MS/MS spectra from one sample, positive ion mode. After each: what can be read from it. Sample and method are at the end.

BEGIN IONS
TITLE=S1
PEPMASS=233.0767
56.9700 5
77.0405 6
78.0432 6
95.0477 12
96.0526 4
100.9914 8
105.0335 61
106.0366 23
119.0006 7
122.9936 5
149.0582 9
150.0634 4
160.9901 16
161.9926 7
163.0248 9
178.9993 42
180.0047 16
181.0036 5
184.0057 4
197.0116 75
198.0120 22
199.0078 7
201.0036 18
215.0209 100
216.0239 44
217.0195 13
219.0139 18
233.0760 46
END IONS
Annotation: The ion is C11H14NaO4+. Another ion of the same compound would help confirm this. Some main peaks are unassigned, so the spectrum may be mixed. Observed at 3.7 min.

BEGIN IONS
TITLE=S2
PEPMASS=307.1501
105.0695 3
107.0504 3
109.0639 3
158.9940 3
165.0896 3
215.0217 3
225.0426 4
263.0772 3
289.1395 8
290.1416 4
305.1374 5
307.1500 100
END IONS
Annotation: Best ion formula, uncertain: C15H24NaO5+. A better scan would help confirm this. Observed at 3.6 min.

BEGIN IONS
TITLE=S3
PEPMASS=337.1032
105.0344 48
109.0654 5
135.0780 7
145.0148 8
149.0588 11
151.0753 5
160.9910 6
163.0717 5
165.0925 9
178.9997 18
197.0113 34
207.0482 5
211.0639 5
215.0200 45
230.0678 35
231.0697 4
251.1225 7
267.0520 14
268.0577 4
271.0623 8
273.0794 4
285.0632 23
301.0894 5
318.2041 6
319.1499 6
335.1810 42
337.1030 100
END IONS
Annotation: [M+Na]+ of C18H18O5, probably Diethylene glycol dibenzoate, O=C(OCCOCCOC(=O)c1ccccc1)c1ccccc1. Observed at 3.8 min.

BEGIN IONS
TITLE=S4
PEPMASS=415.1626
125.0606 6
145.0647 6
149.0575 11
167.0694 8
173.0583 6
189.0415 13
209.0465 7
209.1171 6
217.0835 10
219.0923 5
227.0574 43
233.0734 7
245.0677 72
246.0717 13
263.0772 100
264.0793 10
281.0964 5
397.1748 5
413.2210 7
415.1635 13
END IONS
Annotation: Formula candidates: C20H23N4O6+ (score 0.13, explains 93%). Observed at 3.6 min.

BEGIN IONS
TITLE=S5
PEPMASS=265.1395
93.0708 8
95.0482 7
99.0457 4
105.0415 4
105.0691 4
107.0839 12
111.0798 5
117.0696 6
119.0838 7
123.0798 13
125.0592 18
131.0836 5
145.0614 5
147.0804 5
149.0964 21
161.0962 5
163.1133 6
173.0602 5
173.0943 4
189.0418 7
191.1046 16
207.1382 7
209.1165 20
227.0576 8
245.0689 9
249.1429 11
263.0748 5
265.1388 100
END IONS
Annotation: Ion C13H22NaO4+, likely [M+Na]+ of C13H22O4; structure open. Estimated probability 0.86. Observed at 3.6 min.
Assigned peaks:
  m/z 265.1388 C13H22NaO4+ (precursor)
  m/z 191.1046 C10H16NaO2+ (C3H6O2 lost)
  m/z 163.1133 C11H15O+
  m/z 161.0962 C11H13O+
  m/z 149.0964 C10H13O+
  m/z 147.0804 C10H11O+
  m/z 145.0614 C8H10NaO+
  m/z 99.0457 C5H7O2+
  m/z 93.0708 C7H9+

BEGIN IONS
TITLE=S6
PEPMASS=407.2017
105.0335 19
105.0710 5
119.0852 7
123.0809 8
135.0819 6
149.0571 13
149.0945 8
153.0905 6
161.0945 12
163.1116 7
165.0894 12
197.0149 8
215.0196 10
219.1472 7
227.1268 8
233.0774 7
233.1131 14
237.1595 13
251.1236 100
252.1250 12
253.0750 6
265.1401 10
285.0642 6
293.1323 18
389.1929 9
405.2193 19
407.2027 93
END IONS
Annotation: Best ion formula, uncertain: C22H31O7+. A better scan would help confirm this. Some main peaks are unassigned, so the spectrum may be mixed. Observed at 4.2 min.

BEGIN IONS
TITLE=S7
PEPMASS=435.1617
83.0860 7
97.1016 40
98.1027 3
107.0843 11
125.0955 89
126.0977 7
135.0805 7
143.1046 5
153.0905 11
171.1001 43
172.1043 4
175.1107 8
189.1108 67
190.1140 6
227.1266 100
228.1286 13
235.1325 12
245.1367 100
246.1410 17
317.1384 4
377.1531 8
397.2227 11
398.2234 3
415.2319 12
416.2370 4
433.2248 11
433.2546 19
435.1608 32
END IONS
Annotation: Best ion formula, uncertain: C20H28NaO9+. A better scan would help confirm this. Estimated probability 0.73. Observed at 4.8 min.
Assigned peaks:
  m/z 435.1608 C20H28NaO9+ (precursor)
  m/z 189.1108 C9H17O4+
  m/z 135.0805 C9H11O+
  m/z 97.1016 C7H13+
  m/z 83.0860 C6H11+

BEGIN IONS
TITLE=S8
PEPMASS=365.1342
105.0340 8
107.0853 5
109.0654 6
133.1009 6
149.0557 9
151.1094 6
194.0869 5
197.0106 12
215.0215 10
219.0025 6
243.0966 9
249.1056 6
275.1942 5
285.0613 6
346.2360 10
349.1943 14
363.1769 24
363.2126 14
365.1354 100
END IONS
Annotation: Best ion formula, uncertain: C20H22NaO5+. A better scan would help confirm this. Observed at 4.2 min.

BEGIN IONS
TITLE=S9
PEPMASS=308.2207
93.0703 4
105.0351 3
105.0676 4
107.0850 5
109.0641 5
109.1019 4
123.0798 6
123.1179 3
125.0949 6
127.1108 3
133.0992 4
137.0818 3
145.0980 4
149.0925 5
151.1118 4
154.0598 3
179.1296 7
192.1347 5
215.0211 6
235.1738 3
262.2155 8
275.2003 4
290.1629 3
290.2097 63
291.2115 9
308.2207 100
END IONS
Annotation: Ion C18H30NO3+, likely [M+H]+ of C18H29NO3; structure open. A better scan would help confirm this. Estimated probability 0.71. Observed at 4.3 min.
Assigned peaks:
  m/z 308.2207 C18H30NO3+ (precursor)
  m/z 290.2097 C18H28NO2+ (H2O lost)
  m/z 262.2155 C17H28NO+ (CH2O2 lost)
  m/z 151.1118 C10H15O+
  m/z 127.1108 C8H15O+
  m/z 125.0949 C8H13O+
  m/z 123.1179 C9H15+
  m/z 123.0798 C8H11O+
  m/z 109.1019 C8H13+
  m/z 109.0641 C7H9O+
  m/z 107.0850 C8H11+
  m/z 105.0351 C7H5O+
  m/z 93.0703 C7H9+

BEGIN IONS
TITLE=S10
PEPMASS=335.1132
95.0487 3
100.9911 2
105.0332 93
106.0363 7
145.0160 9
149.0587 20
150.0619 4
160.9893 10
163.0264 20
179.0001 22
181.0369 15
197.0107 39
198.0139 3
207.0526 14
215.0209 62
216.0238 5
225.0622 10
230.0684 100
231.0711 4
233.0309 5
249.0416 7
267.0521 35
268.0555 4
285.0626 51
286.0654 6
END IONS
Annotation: Likely metal adduct ion. Estimated probability 0.52. Observed at 3.7 min.

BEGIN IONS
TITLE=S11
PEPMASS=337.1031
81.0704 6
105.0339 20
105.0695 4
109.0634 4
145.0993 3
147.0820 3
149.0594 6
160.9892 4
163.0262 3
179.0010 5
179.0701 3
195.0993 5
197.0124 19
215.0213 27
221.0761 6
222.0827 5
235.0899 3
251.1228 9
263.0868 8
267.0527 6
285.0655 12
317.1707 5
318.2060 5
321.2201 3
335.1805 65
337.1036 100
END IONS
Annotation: Best ion formula, uncertain: C18H18NaO5+. A better scan would help confirm this. Observed at 3.8 min.

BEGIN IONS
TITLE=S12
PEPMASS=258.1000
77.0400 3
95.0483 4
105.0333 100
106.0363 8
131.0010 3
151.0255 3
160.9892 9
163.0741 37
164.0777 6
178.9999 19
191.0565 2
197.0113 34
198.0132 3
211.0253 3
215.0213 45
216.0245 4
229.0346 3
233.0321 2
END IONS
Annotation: Probably not a sample metabolite as such: calcium adduct ion, CaC10H20NO4+. Estimated probability 0.52. Observed at 4.6 min.

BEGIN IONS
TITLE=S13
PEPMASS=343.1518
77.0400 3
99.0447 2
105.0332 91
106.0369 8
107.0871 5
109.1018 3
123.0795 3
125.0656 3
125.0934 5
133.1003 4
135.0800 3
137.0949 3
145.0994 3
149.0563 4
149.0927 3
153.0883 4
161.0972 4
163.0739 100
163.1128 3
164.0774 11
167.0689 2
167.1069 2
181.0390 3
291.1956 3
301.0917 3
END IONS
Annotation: [M+H]+ of C20H22O5; best candidate, uncertain: Di(propylene glycol) dibenzoate, CC(COCC(C)OC(=O)c1ccccc1)OC(=O)c1ccccc1. Likely class: Benzene and substituted derivatives. Estimated probability 0.59. Observed at 4.2 min.
Assigned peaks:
  m/z 163.0739 C10H11O2+
  m/z 161.0972 C11H13O+
  m/z 133.1003 C10H13+
  m/z 107.0871 C8H11+
  m/z 105.0332 C7H5O+
Candidates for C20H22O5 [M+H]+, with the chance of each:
  Di(propylene glycol) dibenzoate, CC(COCC(C)OC(=O)c1ccccc1)OC(=O)c1ccccc1, p=0.59
  2-(2-benzoyloxypropoxy)propyl benzoate, CC(COC(=O)c1ccccc1)OCC(C)OC(=O)c1ccccc1, p=0.11
  3-(3-benzoyloxypropoxy)propyl benzoate, O=C(OCCCOCCCOC(=O)c1ccccc1)c1ccccc1, p=0.10
  2-(1-benzoyloxypropan-2-yloxy)propyl benzoate, CC(COC(=O)c1ccccc1)OC(C)COC(=O)c1ccccc1, p=0.09
  none of these, p=0.11

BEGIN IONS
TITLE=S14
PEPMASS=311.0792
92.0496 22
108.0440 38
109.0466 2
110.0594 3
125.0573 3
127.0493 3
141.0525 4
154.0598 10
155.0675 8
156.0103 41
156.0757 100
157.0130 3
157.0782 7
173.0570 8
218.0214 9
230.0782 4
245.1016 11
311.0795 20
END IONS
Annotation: [M+H]+ of C12H14N4O4S; best candidate, uncertain: Sulfadimethoxine, COc1cc(NS(=O)(=O)c2ccc(N)cc2)nc(OC)n1. Likely class: Benzene and substituted derivatives. A better scan would help confirm this. Estimated probability 0.67. Observed at 3.9 min.
Assigned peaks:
  m/z 311.0795 C12H15N4O4S+ (precursor)
  m/z 245.1016 C12H13N4O2+ (H2O2S lost)
  m/z 173.0570 C6H9N2O4+
  m/z 156.0757 C6H10N3O2+
  m/z 154.0598 C6H8N3O2+
  m/z 108.0440 C6H6NO+
  m/z 92.0496 C6H6N+
Candidates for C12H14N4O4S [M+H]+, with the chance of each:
  Sulfadimethoxine, COc1cc(NS(=O)(=O)c2ccc(N)cc2)nc(OC)n1, p=0.67
  sulphamoprine, COc1cc(OC)nc(NS(=O)(=O)c2ccc(N)cc2)n1, p=0.08
  Sulfadoxine, COc1ncnc(NS(=O)(=O)c2ccc(N)cc2)c1OC, p=0.04
  none of these, p=0.21

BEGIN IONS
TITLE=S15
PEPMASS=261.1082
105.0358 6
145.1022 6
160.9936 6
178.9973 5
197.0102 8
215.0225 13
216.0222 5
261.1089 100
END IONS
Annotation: Best ion formula, uncertain: C13H18NaO4+. Another ion of the same compound would help confirm this. Observed at 4.4 min.

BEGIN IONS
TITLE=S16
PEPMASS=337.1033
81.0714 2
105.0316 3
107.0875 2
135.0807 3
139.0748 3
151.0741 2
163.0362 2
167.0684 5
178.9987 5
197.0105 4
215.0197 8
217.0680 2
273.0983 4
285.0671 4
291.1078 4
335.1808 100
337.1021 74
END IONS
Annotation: Best ion formula, uncertain: C18H18NaO5+. A better scan would help confirm this. Observed at 4.4 min.

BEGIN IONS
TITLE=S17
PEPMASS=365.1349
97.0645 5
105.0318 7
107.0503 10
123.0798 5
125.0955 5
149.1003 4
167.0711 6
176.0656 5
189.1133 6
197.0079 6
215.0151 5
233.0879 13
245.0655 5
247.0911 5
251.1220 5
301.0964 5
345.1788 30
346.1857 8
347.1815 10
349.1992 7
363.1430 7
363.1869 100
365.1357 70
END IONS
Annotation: Best ion formula, uncertain: C20H22NaO5+. A better scan would help confirm this. Observed at 3.6 min.

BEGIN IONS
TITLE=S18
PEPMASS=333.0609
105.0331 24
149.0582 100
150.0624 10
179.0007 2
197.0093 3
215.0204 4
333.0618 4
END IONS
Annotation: [M+Na]+ of C12H14N4O4S; best candidate, uncertain: Sulfadimethoxine, COc1cc(NS(=O)(=O)c2ccc(N)cc2)nc(OC)n1. Another ion of the same compound would help confirm this. Estimated probability 0.65. Observed at 3.9 min.

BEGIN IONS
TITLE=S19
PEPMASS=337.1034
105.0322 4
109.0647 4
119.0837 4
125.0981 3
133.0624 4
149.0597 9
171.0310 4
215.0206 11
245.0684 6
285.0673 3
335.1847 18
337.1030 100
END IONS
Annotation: Best ion formula, uncertain: C18H18NaO5+. A better scan would help confirm this. Observed at 4.9 min.

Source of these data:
Source: Homo sapiens
Instrument: maXis
Preparation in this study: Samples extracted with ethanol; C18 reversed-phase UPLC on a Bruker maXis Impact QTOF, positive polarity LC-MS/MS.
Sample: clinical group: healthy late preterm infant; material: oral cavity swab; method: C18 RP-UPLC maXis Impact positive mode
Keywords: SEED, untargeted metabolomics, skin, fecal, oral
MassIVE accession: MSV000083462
